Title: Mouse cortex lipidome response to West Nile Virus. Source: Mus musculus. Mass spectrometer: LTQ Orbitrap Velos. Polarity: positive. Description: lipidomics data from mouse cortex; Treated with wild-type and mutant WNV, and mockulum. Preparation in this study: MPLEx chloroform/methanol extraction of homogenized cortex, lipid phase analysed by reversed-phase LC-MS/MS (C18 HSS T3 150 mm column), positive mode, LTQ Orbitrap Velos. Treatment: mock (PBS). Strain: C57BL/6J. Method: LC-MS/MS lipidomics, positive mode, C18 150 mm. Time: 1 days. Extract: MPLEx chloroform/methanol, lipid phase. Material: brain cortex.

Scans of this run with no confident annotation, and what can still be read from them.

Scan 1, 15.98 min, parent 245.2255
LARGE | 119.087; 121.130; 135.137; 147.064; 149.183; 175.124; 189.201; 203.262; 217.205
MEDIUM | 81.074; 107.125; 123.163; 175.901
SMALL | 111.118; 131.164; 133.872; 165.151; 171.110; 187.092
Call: Composition C18H29+; not identified further. This scan alone may not settle the call. Much of the strong signal is not assigned to this ion.

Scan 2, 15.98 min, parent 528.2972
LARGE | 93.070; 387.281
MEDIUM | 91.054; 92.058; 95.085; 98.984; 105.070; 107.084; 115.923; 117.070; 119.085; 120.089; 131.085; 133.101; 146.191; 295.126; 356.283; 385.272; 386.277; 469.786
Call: Losses from the precursor: C2H8NO4P to 387.281. Best ion formula, uncertain: C27H45NO7P+. The selected precursor is its M+2 isotope peak. Confidence 0.62.

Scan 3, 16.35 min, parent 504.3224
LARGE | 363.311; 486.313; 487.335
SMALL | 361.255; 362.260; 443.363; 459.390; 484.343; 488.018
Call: Losses from the precursor: H2O to 486.313. Best ion formula, uncertain: C29H47NO4P+. This scan alone may not settle the call.

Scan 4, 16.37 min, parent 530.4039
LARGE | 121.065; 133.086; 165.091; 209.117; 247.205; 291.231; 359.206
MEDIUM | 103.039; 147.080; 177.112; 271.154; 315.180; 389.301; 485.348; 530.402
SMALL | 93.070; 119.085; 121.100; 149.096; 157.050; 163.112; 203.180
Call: Best ion formula, uncertain: C29H56NO7+. Confidence 0.78.
Chance of each structure for C29H52O7 [M+NH4]+: 7% CCCCCCCCCc1ccc(OCCOCCOCCOCCOCCOCCOCC)cc1 | 3% CCCCCCCCCCCc1ccc(OCCOCCOCCOCCOCCOCCO)cc1 (in silico) | 3% CC(C)OCCOCCOCCOCCOCCOCCOc1ccc(C(C)(C)CC(C)(C)C)cc1 (in silico) | 87% something else

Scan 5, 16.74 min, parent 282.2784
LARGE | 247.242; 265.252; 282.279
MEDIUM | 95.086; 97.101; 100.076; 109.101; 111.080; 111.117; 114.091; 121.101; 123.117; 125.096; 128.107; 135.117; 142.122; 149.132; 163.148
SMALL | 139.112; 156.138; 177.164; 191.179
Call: Losses from the precursor: NH3 to 265.252, H2O + NH3 to 247.242. A weak lead: FA 18:1 amide, C18H35NO, [M+H]+. Confidence 0.53.

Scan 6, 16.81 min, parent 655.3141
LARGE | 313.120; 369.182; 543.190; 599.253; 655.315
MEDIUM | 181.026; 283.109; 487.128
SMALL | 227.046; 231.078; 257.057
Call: Losses from the precursor: C4H8 to 599.253. Tentative formulas, best first: C40H44N2NaO5+, score 0.19.

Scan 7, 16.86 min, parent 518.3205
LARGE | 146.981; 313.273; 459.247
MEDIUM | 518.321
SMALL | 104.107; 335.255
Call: Losses from the precursor: C3H9N to 459.247. A weak lead: LPC 16:0, C24H50NO7P, [M+Na]+. Confidence 0.64.

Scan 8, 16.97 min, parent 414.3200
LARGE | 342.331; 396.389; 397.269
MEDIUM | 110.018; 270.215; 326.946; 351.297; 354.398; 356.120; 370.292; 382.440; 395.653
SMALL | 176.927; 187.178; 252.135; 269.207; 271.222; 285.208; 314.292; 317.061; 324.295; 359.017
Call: Best ion formula, uncertain: C23H44NO5+. This scan alone may not settle the call. Much of the strong signal is not assigned to this ion.

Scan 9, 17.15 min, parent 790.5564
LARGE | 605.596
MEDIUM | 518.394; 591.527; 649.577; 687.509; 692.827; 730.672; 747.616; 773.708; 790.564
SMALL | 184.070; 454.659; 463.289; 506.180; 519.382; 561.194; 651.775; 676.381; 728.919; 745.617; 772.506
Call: Best ion formula, uncertain: C42H81NO10P+.

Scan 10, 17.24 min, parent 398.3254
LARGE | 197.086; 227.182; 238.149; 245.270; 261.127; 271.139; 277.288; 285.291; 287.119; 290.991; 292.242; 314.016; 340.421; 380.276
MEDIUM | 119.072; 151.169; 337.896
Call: Best ion formula, uncertain: C23H44NO4+. This scan alone may not settle the call.

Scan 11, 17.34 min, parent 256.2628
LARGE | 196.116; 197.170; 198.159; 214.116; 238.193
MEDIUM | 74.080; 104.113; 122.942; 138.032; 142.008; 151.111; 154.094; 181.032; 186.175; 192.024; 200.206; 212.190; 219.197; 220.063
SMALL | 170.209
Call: Best ion formula, uncertain: C16H34NO+. This scan alone may not settle the call.

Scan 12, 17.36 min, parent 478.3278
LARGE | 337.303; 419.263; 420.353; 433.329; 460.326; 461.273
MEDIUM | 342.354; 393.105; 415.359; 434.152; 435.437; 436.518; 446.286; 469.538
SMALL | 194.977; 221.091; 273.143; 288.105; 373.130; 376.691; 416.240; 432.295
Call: Composition C24H49NO6P+; not identified further. This scan alone may not settle the call.

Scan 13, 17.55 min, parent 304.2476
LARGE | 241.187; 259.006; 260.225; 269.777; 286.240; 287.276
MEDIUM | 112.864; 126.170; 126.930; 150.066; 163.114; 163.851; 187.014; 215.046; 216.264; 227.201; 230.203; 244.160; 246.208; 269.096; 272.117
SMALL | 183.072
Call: Best ion formula, uncertain: C16H34NO4+. This scan alone may not settle the call. Much of the strong signal is not assigned to this ion.

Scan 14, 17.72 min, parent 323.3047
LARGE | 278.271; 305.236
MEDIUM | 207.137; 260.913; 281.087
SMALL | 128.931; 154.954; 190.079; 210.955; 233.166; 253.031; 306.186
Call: Ion C20H39N2O+, likely [M+H]+ of C20H38N2O; structure open. This scan alone may not settle the call. Confidence 0.73.

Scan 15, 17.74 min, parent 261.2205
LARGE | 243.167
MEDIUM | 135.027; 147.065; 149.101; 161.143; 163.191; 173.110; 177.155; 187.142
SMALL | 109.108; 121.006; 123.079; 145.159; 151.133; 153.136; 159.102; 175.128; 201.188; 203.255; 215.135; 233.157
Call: Best ion formula, uncertain: C18H29O+. This scan alone may not settle the call. Much of the strong signal is not assigned to this ion.

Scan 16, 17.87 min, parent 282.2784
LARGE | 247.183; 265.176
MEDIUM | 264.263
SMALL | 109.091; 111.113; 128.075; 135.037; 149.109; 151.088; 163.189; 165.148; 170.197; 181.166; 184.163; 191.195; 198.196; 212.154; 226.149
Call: Best ion formula, uncertain: C18H36NO+.

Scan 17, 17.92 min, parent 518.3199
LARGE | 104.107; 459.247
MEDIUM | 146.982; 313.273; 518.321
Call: Losses from the precursor: C3H9N to 459.247. Likely the lipid LPC 16:0 (C24H50NO7P, [M+Na]+). Confidence 0.73.

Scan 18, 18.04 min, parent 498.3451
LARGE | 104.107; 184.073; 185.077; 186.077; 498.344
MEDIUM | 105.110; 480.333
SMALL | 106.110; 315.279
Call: Best ion formula, uncertain: C24H51NO7P+. The selected precursor is its M+2 isotope peak. Confidence 0.69.

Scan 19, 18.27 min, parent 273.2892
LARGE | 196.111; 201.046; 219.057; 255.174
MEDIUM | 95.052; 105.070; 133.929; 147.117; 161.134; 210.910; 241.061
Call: Unknown.

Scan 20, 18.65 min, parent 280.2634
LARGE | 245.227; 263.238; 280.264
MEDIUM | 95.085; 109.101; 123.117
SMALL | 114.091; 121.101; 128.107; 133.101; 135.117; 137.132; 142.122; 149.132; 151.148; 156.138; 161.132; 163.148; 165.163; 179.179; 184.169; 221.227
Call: Losses from the precursor: NH3 to 263.238, H2O + NH3 to 245.227. Composition C18H34NO+; not identified further. Class: Fatty Acyls. Confidence 1.00.

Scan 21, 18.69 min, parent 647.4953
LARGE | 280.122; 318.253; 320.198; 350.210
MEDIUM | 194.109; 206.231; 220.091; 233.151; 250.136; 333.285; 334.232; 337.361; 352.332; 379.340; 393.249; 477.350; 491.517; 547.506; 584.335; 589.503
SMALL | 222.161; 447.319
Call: Ion C36H68N2NaO6+, likely [M+Na]+ of C36H68N2O6; structure open. This scan alone may not settle the call. Confidence 0.71.

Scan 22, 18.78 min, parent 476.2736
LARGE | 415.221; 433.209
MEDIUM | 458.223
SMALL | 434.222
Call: A weak lead: LPE 16:0, C21H44NO7P, [M+Na]+. This scan alone may not settle the call. Confidence 0.67.
